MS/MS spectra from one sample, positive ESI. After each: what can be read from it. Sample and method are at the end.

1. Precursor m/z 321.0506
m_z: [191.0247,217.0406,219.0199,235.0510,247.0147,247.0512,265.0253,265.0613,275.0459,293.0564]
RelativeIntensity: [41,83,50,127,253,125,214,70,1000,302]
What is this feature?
Mass differences fit CO to 293.0564, CH2O2 to 275.0459, C2H2O3 to 247.0512, C3H2O3 to 235.0510. Formula candidates: C14H10FN2O6+, score 0.79; C12H14N2NaO5S+, score 0.17. Under C14H10FN2O6+: peaks explained: 293.0564 C13H10FN2O5+, 275.0459 C13H8FN2O4+, 265.0613 C12H10FN2O4+, 247.0512 C12H8FN2O3+, 217.0406 C11H6FN2O2+. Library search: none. It comes off at 33 s.

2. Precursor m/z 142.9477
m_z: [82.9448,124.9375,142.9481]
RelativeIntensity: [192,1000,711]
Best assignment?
Likely inorganic or metal-containing ion. It comes off at 37 s.

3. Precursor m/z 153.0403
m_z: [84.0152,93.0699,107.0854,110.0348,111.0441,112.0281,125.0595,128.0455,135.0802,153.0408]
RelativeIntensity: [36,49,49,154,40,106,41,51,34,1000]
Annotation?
Likely formula C5H4N4O2 ([M+H]+, ion C5H5N4O2+). It comes off at 51 s.

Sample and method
Source: Pan troglodytes
Mass spectrometer: Q Exactive
Study design: Fecal samples from 101 individuals of 25 zoo mammal species were profiled by untargeted LC-MS/MS, together with digested food samples and blanks. The study asks whether differences in gut microbiome composition between host species translate into differences in metabolome, and how host phylogeny, diet and gut morphology relate to it.
Extract: 50% methanol
Material: feces
Method: LC-MS/MS, Q Exactive, DDA
Project: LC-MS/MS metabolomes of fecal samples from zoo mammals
Keywords: Feces
